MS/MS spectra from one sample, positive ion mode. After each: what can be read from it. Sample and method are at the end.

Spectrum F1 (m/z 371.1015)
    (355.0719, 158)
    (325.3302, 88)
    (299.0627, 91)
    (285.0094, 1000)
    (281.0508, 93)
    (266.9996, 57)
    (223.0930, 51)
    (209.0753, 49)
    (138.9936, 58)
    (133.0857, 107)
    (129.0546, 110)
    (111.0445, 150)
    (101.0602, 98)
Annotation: Low-mass fragments fit 111.0445 C6H7O2+, 101.0602 C5H9O2+. RT 2368 s.

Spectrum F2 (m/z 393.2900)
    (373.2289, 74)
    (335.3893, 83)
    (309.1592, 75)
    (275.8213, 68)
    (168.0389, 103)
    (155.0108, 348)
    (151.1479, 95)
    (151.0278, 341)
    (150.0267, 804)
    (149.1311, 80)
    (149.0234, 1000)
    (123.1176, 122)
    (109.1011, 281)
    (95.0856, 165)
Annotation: Low-mass fragments fit 151.1479 C11H19+, 123.1176 C9H15+, 109.1011 C8H13+, 95.0856 C7H11+. RT 2413 s.

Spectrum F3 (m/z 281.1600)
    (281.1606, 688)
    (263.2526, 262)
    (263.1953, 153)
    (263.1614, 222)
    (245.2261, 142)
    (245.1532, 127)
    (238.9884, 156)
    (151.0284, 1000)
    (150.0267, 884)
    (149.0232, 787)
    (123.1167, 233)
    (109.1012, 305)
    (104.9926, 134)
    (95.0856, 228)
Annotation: No annotation. RT 2410 s.

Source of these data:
Source: Mus musculus; MERS coronavirus
MS platform: LTQ Orbitrap Velos
Treatment: icMERS-CoV MA1 infection, 5x10^4 pfu
Material: lung
Method: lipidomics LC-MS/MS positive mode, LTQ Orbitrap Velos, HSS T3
Time: day 7
Dose: 5x10^4 pfu
Strain: C57BL/6J-hDPP4
Data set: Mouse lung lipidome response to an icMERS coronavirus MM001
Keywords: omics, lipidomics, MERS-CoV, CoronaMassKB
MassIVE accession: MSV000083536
